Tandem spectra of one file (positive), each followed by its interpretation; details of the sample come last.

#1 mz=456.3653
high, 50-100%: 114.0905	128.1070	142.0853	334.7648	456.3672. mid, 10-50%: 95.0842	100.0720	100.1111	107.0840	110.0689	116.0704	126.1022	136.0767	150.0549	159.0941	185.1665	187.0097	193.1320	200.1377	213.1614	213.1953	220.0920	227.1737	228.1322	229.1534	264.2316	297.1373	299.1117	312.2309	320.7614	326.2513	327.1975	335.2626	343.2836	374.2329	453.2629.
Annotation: Small ions: 116.0704 C5H10NO2+, 100.1111 C6H14N+. Retention time: 302 s.

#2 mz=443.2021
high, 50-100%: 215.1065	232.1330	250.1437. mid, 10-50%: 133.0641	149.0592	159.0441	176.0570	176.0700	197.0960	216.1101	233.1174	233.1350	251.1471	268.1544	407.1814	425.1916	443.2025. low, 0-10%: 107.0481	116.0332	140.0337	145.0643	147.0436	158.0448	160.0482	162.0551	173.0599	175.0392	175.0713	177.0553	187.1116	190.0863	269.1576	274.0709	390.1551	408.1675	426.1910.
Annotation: [M+H]+ of C20H30N2O9, probably Amicoumacin B, CC(C)CC(NC(=O)C(O)C(O)C(N)CC(=O)O)C(O)Cc1cccc(O)c1C(=O)O. Likely class: Carboxylic acids and derivatives. Retention time: 306 s.
Fragment ions: 107.0481 C7H7O+; 116.0332 C4H6NO3+; 133.0641 C9H9O+; 140.0337 C6H6NO3+; 145.0643 C10H9O+; 147.0436 C9H7O2+; 149.0592 C9H9O2+; 158.0448 C6H8NO4+; 159.0441 C10H7O2+; 162.0551 C9H8NO2+; 173.0599 C11H9O2+; 175.0392 C10H7O3+; 175.0713 C6H11N2O4+; 176.0700 C10H10NO2+; 177.0553 C10H9O3+; 187.1116 C13H15O+; 190.0863 C11H12NO2+; 197.0960 C14H13O+; 215.1065 C14H15O2+; 232.1330 C14H18NO2+; 233.1174 C14H17O3+; 250.1437 C14H20NO3+; 268.1544 C14H22NO4+; 390.1551 C20H24NO7+ (loss of 2 H2O + NH3); 407.1814 C20H27N2O7+ (loss of 2 H2O); 408.1675 C20H26NO8+ (loss of H2O + NH3); 425.1916 C20H29N2O8+ (loss of H2O); 443.2025 precursor
Possible structures for C20H30N2O9 [M+H]+ (probability): Amicoumacin B, CC(C)CC(NC(=O)C(O)C(O)C(N)CC(=O)O)C(O)Cc1cccc(O)c1C(=O)O (74%); none of these (26%)

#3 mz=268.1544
high, 50-100%: 107.0483	133.0640	159.0443	190.0881	215.1064	232.1330. mid, 10-50%: 95.0841	103.0535	105.0333	105.0680	115.0535	120.0801	131.0485	132.0508	135.0434	145.0643	147.0434	147.1181	148.0753	149.0588	151.0388	159.0801	160.0520	161.0575	162.0549	163.0402	173.0597	176.0700	177.0529	179.0844	197.0964	205.1249	224.0859	225.0893	233.1198	250.1425.
Annotation: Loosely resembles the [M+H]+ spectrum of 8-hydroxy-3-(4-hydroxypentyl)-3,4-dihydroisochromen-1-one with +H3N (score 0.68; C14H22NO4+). Ranked ion formulas (unconfirmed): C14H22NO4+ 0.52. If C14H22NO4+: peaks explained: 250.1425 C14H20NO3+, 232.1330 C14H18NO2+, 215.1064 C14H15O2+, 197.0964 C14H13O+, 179.0844 C14H11+, 173.0597 C11H9O2+, 159.0801 C11H11O+, 151.0388 C8H7O3+, 149.0588 C9H9O2+, 148.0753 C9H10NO+, 147.0434 C9H7O2+, 145.0643 C10H9O+, 135.0434 C8H7O2+, 133.0640 C9H9O+, 131.0485 C9H7O+, 120.0801 C8H10N+, 115.0535 C9H7+, 107.0483 C7H7O+, 105.0680 C8H9+, 105.0333 C7H5O+, 103.0535 C8H7+, 95.0841 C7H11+. Mass differences fit H2O to 250.1425, H2O + NH3 to 233.1198, 2 H2O to 232.1330. Retention time: 307 s.

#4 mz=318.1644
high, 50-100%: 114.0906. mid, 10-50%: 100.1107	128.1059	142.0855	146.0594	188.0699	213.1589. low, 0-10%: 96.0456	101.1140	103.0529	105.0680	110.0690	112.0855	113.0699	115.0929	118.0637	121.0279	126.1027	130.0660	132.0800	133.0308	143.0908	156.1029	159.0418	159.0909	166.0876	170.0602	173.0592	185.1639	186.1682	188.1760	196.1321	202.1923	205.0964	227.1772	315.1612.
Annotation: Ranked ion formulas (unconfirmed): C13H24N3O6+ 0.10. Small ions: 100.1107 C6H14N+. Retention time: 308 s.

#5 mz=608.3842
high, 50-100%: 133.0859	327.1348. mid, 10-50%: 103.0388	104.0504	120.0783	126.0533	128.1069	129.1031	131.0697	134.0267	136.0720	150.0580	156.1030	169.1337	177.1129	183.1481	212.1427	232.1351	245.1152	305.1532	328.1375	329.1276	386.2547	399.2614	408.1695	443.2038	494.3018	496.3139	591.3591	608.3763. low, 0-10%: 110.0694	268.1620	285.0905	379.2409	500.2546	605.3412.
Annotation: Ion formula probably C26H58NO14+. Retention time: 308 s.
Fragment ions: 103.0388 C4H7O3+; 131.0697 C6H11O3+; 133.0859 C6H13O3+; 177.1129 C8H17O4+; 212.1427 C15H18N+; 245.1152 C15H17O3+; 305.1532 C21H21O2+; 408.1695 C13H30NO13+; 496.3139 C23H46NO10+; 591.3591 C26H55O14+ (loss of NH3); 608.3763 precursor

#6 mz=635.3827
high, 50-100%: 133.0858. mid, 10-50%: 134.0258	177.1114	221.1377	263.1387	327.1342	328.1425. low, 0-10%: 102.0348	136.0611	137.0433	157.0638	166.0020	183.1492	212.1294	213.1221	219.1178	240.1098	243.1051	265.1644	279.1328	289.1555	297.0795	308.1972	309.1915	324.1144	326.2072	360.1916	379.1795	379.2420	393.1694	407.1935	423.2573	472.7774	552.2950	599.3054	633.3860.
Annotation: [M+H]+ of C28H58O15, probably HO-PEG14-OH, OCCOCCOCCOCCOCCOCCOCCOCCOCCOCCOCCOCCOCCOCCO. Likely class: Organooxygen compounds. Retention time: 315 s.
Fragment ions: 133.0858 C6H13O3+; 137.0433 C4H9O5+; 157.0638 C11H9O+; 177.1114 C8H17O4+; 219.1178 C17H15+; 221.1377 C10H21O5+; 243.1051 C8H19O8+; 263.1387 C19H19O+; 265.1644 C12H25O6+; 289.1555 C21H21O+; 297.0795 C10H17O10+; 309.1915 C14H29O7+
Possible structures for C28H58O15 [M+H]+ (probability): HO-PEG14-OH, OCCOCCOCCOCCOCCOCCOCCOCCOCCOCCOCCOCCOCCOCCO (85%); none of these (15%)

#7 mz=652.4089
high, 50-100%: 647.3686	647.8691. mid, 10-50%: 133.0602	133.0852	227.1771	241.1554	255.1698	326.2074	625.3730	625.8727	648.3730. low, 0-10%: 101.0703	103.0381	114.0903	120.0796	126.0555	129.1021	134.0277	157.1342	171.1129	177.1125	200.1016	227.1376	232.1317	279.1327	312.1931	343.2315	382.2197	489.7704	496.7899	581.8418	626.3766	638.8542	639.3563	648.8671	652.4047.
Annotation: Ion formula probably C28H62NO15+. A better scan would help confirm this. Much of the strong signal is not assigned to this ion. Retention time: 315 s.

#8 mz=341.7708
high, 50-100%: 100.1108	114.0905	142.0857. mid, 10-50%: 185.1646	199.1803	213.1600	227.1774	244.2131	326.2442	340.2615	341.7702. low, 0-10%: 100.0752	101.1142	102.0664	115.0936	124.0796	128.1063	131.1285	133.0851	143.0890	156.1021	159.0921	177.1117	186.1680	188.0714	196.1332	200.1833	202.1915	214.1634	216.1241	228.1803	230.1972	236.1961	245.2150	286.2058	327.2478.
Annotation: Small ions: 131.1285 C5H15N4+, 100.1108 C6H14N+. Retention time: 316 s.

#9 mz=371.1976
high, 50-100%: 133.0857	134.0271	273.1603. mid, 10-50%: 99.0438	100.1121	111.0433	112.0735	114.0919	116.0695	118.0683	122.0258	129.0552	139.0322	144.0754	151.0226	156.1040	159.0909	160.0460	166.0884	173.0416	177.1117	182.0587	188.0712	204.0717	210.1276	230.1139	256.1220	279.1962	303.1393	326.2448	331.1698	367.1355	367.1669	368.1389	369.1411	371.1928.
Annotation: Ranked ion formulas (unconfirmed): C18H31N2O4S+ 0.19. Small ions: 116.0695 C5H10NO2+, 100.1121 C6H14N+. Retention time: 318 s.

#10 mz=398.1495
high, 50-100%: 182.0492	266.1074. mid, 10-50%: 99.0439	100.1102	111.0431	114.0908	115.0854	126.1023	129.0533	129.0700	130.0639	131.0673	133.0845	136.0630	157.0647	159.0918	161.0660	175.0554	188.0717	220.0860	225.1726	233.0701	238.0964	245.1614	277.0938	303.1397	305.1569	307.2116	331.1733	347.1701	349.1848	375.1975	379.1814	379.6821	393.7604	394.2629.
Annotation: [M+H]+ of C16H23N5O5S; best candidate, uncertain: 2-Methylthioribosyl-trans-zeatin, CSc1nc(NCC=C(C)CO)c2ncn(C3OC(CO)C(O)C3O)c2n1. A better scan would help confirm this. Retention time: 320 s.
Fragment ions: 99.0439 C5H7O2+; 100.1102 C6H14N+; 111.0431 C6H7O2+; 114.0908 C6H12NO+; 115.0854 C5H11N2O+; 126.1023 C6H12N3+; 129.0533 C6H9O3+; 129.0700 C10H9+; 130.0639 C9H8N+; 133.0845 C6H13O3+; 157.0647 C11H9O+; 159.0918 C10H11N2+; 161.0660 C4H9N4O3+; 175.0554 C11H11S+; 266.1074 C11H16N5OS+; 305.1569 C15H21N4O3+ (loss of CH3NO2S)
Possible structures for C16H23N5O5S [M+H]+ (probability): 2-Methylthioribosyl-trans-zeatin, CSc1nc(NCC=C(C)CO)c2ncn(C3OC(CO)C(O)C3O)c2n1 (62%); none of these (38%)

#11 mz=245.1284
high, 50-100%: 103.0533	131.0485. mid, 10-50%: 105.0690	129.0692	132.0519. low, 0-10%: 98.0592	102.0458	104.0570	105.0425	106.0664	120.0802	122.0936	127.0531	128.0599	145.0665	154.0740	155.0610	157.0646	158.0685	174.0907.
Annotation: Ion formula probably C14H17N2O2+. A better scan would help confirm this. Retention time: 322 s.
Fragment ions: 103.0533 C8H7+; 105.0690 C8H9+; 120.0802 C8H10N+; 129.0692 C10H9+; 131.0485 C9H7O+; 157.0646 C11H9O+ (loss of C3H8N2O)

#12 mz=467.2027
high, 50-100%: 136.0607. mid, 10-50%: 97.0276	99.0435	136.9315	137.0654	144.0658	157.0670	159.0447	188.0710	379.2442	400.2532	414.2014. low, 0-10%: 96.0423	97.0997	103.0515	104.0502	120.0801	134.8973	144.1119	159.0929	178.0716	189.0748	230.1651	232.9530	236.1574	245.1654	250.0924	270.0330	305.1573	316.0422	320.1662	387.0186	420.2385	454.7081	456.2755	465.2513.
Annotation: Ion formula probably C22H31N2O9+. Another ion of the same compound would help confirm this. Retention time: 330 s.
Fragment ions: 96.0423 C5H6NO+; 97.0276 C5H5O2+; 97.0997 C7H13+; 99.0435 C5H7O2+; 104.0502 C7H6N+; 120.0801 C8H10N+; 136.0607 C4H10NO4+; 144.0658 C6H10NO3+; 159.0447 C10H7O2+; 178.0716 C6H12NO5+; 188.0710 C11H10NO2+; 245.1654 C15H21N2O+; 250.0924 C9H16NO7+; 305.1573 C14H25O7+

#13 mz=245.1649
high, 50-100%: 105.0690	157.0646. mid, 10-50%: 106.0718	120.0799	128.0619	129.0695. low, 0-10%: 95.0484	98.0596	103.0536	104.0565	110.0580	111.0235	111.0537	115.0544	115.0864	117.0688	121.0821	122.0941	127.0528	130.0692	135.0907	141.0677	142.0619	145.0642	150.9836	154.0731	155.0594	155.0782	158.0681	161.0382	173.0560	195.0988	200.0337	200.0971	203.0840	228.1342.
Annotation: Ranked ion formulas (unconfirmed): C15H21N2O+ 0.17. Retention time: 335 s.

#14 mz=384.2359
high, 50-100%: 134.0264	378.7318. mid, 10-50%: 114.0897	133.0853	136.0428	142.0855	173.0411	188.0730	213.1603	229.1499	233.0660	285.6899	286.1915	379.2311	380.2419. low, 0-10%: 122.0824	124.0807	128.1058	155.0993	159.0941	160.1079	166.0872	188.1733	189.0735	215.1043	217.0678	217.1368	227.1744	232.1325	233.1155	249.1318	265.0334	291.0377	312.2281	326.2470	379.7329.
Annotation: Unknown. Retention time: 336 s.

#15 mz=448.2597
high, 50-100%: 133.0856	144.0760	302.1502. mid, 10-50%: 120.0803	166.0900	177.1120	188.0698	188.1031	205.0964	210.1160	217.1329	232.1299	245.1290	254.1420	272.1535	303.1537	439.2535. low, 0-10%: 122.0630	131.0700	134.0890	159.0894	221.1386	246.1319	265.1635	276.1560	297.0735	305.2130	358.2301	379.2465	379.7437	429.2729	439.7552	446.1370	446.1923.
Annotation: Ranked ion formulas (unconfirmed): C25H39NO4P+ 0.20. Retention time: 341 s.

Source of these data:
Organism: Photorhabdus or Xenorhabdus
Acquired on: impact
Preparation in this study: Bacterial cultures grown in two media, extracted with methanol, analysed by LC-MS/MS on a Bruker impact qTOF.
Material: bacterial culture extract
Extract: methanol
Method: Bruker impact qTOF LC-MS/MS
Project: PhotoXeno Thai screen
Accession: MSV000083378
